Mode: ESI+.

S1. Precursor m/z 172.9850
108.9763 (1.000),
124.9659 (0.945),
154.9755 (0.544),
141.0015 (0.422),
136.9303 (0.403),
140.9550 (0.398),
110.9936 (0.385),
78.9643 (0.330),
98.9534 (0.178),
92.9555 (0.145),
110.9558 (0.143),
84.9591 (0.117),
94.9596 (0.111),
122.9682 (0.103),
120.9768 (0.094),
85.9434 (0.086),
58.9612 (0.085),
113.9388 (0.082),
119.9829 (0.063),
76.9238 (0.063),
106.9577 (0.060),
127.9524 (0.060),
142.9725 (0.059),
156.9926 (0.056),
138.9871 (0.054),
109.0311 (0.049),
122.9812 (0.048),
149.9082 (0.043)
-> Reads as inorganic or metal-containing ion. Estimated probability 0.80. Retention time: 1141 s.

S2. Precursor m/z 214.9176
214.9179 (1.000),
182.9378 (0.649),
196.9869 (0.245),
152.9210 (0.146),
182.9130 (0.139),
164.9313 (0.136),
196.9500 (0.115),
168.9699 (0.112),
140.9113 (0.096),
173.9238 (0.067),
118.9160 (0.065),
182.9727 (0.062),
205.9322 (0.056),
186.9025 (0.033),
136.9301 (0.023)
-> Reads as inorganic or metal-containing ion. This scan alone may not settle the call. Estimated probability 0.76. Retention time: 1142 s.

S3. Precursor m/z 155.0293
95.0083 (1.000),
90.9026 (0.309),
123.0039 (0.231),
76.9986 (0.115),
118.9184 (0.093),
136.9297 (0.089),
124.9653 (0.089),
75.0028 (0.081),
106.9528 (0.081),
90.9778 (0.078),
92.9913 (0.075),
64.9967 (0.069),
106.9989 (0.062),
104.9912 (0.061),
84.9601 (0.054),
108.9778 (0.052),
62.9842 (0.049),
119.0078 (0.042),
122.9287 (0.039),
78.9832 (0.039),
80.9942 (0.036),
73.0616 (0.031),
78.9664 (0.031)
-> Precursor loses CH4O to 123.0039, C2H4O2 to 95.0083. No formula scored well. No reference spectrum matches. Retention time: 1143 s.

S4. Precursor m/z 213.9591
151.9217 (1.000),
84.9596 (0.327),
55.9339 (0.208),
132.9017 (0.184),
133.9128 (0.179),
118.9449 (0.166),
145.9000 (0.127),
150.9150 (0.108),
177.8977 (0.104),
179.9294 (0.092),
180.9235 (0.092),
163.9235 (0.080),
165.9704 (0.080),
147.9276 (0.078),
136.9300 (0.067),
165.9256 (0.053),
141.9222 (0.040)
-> Reads as inorganic or metal-containing ion. Estimated probability 0.80. Retention time: 1143 s.

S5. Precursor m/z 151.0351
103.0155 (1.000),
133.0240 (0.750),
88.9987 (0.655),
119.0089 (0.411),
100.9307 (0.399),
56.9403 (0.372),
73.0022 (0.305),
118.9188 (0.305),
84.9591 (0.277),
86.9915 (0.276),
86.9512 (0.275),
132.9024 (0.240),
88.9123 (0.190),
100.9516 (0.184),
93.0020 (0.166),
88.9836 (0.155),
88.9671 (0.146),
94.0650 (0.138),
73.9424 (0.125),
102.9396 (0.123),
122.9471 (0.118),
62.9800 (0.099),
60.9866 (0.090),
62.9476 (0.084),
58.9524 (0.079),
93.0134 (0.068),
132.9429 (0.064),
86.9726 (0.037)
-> Precursor loses H2O to 133.0240, CH4O to 119.0089. No formula scored well. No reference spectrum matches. Retention time: 1146 s.

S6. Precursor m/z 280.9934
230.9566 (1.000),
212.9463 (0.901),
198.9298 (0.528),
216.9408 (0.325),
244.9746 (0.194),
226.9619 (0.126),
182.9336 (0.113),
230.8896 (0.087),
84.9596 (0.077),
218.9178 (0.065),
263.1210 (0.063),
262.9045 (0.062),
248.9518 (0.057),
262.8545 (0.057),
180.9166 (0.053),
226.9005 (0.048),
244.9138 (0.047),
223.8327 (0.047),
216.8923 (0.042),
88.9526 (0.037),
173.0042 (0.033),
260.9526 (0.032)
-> Reads as inorganic or metal-containing ion. Estimated probability 0.80. Retention time: 1147 s.

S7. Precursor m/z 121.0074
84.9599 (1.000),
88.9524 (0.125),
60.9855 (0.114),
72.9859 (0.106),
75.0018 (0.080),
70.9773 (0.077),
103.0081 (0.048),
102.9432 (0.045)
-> Reads as inorganic or metal-containing ion. Estimated probability 0.80. Retention time: 1150 s.

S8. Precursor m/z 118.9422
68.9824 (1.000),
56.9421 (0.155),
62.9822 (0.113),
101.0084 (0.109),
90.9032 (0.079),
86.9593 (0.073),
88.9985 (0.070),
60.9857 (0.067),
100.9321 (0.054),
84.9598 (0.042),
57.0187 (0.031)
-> Reads as inorganic or metal-containing ion. Estimated probability 0.80. Retention time: 1152 s.

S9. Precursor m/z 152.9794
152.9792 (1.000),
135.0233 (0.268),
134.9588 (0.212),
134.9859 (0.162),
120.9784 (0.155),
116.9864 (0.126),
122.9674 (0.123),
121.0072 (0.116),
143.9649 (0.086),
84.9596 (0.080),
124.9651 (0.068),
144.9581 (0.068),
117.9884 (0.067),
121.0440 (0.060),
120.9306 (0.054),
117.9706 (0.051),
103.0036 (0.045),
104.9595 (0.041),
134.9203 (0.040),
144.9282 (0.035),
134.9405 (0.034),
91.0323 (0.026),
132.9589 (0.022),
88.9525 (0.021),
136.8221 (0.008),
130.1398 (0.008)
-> Reads as inorganic or metal-containing ion. This scan alone may not settle the call. Estimated probability 0.73. Retention time: 1153 s.

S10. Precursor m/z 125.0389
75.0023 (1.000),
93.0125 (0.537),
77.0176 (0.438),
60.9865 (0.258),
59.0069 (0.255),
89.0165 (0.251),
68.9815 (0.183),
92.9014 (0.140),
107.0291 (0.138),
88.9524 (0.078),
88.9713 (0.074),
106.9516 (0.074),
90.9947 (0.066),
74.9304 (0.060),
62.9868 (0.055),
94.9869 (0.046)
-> Reads as aluminium adduct ion (AlC2H10O4+). Estimated probability 0.68. Retention time: 1153 s.

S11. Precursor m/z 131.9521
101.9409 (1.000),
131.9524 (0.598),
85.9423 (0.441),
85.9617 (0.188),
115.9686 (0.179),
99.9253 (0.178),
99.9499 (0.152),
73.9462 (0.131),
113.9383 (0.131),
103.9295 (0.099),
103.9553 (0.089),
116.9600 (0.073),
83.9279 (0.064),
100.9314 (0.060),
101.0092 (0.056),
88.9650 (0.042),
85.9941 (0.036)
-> Reads as inorganic or metal-containing ion. Estimated probability 0.80. Retention time: 1155 s.

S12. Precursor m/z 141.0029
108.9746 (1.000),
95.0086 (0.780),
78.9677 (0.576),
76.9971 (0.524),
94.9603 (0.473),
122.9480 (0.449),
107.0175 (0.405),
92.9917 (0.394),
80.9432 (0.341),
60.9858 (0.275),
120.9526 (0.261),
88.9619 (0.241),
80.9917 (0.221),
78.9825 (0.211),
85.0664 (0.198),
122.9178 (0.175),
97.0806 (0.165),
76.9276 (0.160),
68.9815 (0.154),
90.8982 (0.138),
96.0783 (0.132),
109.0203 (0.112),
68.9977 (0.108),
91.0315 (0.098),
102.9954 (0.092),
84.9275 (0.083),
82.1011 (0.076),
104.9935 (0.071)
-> Precursor loses C2H6O to 94.9603. No formula scored well. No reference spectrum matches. Retention time: 1155 s.

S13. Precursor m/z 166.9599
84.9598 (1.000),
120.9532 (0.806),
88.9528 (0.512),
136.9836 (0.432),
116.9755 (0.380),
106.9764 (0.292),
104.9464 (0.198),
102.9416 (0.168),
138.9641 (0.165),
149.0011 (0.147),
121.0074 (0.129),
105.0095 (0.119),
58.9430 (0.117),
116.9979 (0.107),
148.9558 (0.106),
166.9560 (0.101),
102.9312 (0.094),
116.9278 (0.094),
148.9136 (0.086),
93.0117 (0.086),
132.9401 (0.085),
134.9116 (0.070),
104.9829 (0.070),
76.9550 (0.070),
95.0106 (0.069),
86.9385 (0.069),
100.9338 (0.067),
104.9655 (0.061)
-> Reads as inorganic or metal-containing ion. Estimated probability 0.80. Retention time: 1156 s.

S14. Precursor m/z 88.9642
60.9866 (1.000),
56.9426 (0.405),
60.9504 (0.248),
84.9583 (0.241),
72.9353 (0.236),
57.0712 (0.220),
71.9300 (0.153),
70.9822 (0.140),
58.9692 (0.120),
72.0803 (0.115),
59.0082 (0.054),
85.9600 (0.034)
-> Reads as inorganic or metal-containing ion. Estimated probability 0.80. Retention time: 1157 s.

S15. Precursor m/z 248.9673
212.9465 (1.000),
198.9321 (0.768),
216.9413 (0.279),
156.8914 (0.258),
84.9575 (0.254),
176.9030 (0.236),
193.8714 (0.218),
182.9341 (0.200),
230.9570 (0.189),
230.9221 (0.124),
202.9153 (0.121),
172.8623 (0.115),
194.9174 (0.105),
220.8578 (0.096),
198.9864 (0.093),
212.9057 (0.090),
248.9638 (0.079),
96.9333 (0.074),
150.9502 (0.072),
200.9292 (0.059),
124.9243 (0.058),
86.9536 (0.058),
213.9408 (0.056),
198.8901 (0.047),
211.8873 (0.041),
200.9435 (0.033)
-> Reads as inorganic or metal-containing ion. This scan alone may not settle the call. Estimated probability 0.72. Retention time: 1157 s.

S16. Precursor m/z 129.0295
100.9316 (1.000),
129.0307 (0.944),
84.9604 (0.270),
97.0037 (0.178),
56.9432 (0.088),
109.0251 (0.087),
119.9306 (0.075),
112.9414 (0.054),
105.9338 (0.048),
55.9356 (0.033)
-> Reads as inorganic or metal-containing ion. Estimated probability 0.80. Retention time: 1159 s.

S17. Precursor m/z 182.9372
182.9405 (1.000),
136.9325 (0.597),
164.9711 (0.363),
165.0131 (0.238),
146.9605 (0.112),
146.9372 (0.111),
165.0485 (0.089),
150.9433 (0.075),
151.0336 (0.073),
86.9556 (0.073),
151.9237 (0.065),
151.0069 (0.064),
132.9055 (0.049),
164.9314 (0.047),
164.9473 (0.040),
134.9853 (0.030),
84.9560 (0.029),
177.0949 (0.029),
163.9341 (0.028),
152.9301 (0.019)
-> Reads as inorganic or metal-containing ion. Estimated probability 0.80. Retention time: 1161 s.

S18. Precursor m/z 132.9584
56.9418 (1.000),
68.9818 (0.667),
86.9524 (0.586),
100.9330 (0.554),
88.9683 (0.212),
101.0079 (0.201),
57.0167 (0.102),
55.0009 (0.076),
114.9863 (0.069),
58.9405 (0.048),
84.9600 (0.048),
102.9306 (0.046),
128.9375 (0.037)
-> Reads as inorganic or metal-containing ion. Estimated probability 0.80. Retention time: 1163 s.

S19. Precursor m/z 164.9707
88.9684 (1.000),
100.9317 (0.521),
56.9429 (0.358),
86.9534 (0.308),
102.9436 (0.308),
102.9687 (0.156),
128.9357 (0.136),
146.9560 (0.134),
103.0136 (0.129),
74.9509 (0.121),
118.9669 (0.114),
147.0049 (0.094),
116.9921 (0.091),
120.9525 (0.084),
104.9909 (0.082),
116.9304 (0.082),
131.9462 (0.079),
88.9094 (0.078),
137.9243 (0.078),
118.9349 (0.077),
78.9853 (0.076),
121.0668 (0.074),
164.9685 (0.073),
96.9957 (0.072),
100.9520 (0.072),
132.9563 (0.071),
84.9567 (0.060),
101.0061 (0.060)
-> Reads as inorganic or metal-containing ion. Estimated probability 0.80. Retention time: 1166 s.

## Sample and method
Organism or sample type: Mus musculus
Instrument: 6545 Q-TOF LC/MS
Latitude and longitude as deposited: 40.00 N, 83.02 W
Material: bronchoalveolar lavage fluid
Extract: chloroform-methanol-water (1:3:1)
Health: ARDS model
Treatment: sham (no EV treatment)
Data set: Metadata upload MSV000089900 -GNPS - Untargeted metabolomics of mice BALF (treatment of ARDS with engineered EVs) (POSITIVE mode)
